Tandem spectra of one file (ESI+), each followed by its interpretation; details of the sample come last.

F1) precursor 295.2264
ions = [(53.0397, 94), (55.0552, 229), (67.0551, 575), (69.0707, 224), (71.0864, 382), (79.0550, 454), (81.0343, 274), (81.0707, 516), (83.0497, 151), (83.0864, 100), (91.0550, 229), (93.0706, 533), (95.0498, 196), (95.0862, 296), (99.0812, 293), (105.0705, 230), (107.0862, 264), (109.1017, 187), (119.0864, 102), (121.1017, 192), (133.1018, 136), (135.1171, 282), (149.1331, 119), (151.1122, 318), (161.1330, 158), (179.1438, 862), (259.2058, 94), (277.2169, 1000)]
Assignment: A weak lead: FA 18:3;O, C18H30O3, [M+H]+. RT = 4.5 min.
Fragment ions: 53.0397 C4H5+; 55.0552 C4H7+; 67.0551 C5H7+; 69.0707 C5H9+; 71.0864 C5H11+; 79.0550 C6H7+; 81.0343 C5H5O+; 81.0707 C6H9+; 83.0497 C5H7O+; 83.0864 C6H11+; 91.0550 C7H7+; 93.0706 C7H9+; 95.0498 C6H7O+; 95.0862 C7H11+; 99.0812 C6H11O+; 105.0705 C8H9+; 107.0862 C8H11+; 109.1017 C8H13+; 119.0864 C9H11+; 121.1017 C9H13+; 133.1018 C10H13+; 135.1171 C10H15+; 149.1331 C11H17+; 151.1122 C10H15O+; 161.1330 C12H17+; 179.1438 C12H19O+; 277.2169 C18H29O2+

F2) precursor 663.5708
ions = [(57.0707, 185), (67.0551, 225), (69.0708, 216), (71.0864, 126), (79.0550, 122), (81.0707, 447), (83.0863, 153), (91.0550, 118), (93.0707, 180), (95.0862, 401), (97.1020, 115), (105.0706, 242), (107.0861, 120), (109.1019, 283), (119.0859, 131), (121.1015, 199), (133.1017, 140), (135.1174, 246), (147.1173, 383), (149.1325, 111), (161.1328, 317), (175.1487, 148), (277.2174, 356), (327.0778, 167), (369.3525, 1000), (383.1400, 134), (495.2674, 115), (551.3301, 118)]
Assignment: Likely formula C45H74O3 ([M+H]+, ion C45H75O3+). Class: Steroids and steroid derivatives. RT = 4.5 min.
Fragment ions: 57.0707 C4H9+; 67.0551 C5H7+; 69.0708 C5H9+; 71.0864 C5H11+; 79.0550 C6H7+; 81.0707 C6H9+; 83.0863 C6H11+; 91.0550 C7H7+; 93.0707 C7H9+; 95.0862 C7H11+; 97.1020 C7H13+; 105.0706 C8H9+; 107.0861 C8H11+; 109.1019 C8H13+; 119.0859 C9H11+; 121.1015 C9H13+; 133.1017 C10H13+; 135.1174 C10H15+; 147.1173 C11H15+; 149.1325 C11H17+; 161.1328 C12H17+; 175.1487 C13H19+; 277.2174 C18H29O2+; 369.3525 C27H45+

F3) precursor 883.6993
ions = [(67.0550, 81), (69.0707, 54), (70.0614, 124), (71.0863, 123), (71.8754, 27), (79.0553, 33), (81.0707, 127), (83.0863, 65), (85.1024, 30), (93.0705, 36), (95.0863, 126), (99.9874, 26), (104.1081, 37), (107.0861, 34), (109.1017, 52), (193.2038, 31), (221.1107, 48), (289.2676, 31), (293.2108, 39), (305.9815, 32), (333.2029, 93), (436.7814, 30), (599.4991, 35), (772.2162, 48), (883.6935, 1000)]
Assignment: Fragments with one fitting formula: 109.1017 C8H13+, 107.0861 C8H11+, 104.1081 C5H14NO+, 95.0863 C7H11+, 93.0705 C7H9+, 85.1024 C6H13+, 83.0863 C6H11+, 81.0707 C6H9+, 79.0553 C6H7+, 71.0863 C5H11+, 69.0707 C5H9+, 67.0550 C5H7+. No confident formula. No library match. RT = 5.1 min

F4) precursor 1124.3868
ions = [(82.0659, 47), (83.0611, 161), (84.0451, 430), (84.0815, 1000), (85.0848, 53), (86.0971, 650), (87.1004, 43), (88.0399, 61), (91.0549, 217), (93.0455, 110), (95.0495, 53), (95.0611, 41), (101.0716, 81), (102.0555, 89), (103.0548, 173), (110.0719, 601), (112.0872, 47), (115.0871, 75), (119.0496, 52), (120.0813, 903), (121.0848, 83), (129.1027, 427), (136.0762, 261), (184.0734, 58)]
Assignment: Fragments with one fitting formula: 120.0813 C8H10N+, 115.0871 C5H11N2O+, 110.0719 C5H8N3+, 103.0548 C8H7+, 102.0555 C4H8NO2+, 101.0716 C4H9N2O+, 93.0455 C5H5N2+, 91.0549 C7H7+, 88.0399 C3H6NO2+, 86.0971 C5H12N+, 84.0815 C5H10N+, 84.0451 C4H6NO+, 83.0611 C4H7N2+. No confident formula. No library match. RT = 6.0 min

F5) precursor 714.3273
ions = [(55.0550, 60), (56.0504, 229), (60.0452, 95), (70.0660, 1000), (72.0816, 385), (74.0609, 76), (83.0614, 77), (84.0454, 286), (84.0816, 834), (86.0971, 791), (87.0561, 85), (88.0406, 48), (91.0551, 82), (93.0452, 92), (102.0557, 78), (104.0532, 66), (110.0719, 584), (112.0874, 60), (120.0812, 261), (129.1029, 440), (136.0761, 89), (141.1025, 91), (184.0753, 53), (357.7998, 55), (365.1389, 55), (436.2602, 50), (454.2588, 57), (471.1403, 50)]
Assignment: Fragments with one fitting formula: 129.1029 C6H13N2O+, 120.0812 C8H10N+, 112.0874 C5H10N3+, 110.0719 C5H8N3+, 102.0557 C4H8NO2+, 93.0452 C5H5N2+, 91.0551 C7H7+, 87.0561 C3H7N2O+, 86.0971 C5H12N+, 84.0816 C5H10N+, 84.0454 C4H6NO+, 83.0614 C4H7N2+, 74.0609 C3H8NO+, 72.0816 C4H10N+, 70.0660 C4H8N+, 60.0452 C2H6NO+, 56.0504 C3H6N+, 55.0550 C4H7+. No confident formula. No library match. RT = 6.0 min

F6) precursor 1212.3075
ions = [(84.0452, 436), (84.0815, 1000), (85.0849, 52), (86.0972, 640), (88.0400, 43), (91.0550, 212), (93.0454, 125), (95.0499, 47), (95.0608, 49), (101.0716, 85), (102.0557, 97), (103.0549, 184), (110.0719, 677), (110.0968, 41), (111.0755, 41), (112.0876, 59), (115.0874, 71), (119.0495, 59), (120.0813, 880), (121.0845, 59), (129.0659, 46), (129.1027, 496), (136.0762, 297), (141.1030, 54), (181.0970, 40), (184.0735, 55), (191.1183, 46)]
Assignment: Fragments with one fitting formula: 141.1030 C7H13N2O+, 120.0813 C8H10N+, 115.0874 C5H11N2O+, 112.0876 C5H10N3+, 110.0719 C5H8N3+, 103.0549 C8H7+, 102.0557 C4H8NO2+, 101.0716 C4H9N2O+, 93.0454 C5H5N2+, 91.0550 C7H7+, 86.0972 C5H12N+, 84.0815 C5H10N+, 84.0452 C4H6NO+. No confident formula. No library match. RT = 6.0 min

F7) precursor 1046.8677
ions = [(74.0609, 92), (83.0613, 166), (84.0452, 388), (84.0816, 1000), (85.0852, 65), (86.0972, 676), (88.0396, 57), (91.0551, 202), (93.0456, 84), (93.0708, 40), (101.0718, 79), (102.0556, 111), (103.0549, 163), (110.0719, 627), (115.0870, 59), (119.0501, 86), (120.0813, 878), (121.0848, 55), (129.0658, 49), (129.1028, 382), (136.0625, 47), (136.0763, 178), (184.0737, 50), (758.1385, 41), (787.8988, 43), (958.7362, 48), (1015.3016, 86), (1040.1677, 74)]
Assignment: Fragments with one fitting formula: 120.0813 C8H10N+, 115.0870 C5H11N2O+, 110.0719 C5H8N3+, 103.0549 C8H7+, 102.0556 C4H8NO2+, 101.0718 C4H9N2O+, 93.0456 C5H5N2+, 91.0551 C7H7+, 88.0396 C3H6NO2+, 86.0972 C5H12N+, 84.0816 C5H10N+, 84.0452 C4H6NO+, 83.0613 C4H7N2+, 74.0609 C3H8NO+. No confident formula. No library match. RT = 6.0 min

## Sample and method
Source: Mus musculus
Mass spectrometer: Q Exactive Plus
Preparation in this study: Two-step extraction (water/methanol then dichloromethane/methanol) after bead homogenization, combined and resuspended in 1:1 methanol:water; Vanquish UHPLC, Kinetex C8 column, 7.5 min gradient, Q Exactive Plus, positive mode ddMS2.
Latitude and longitude as deposited: 35.19 N, 97.44 W
Treatment: uninfected control
Method: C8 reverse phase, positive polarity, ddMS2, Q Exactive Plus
Health: healthy
Extract: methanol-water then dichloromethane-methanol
Material: lung tissue
Title: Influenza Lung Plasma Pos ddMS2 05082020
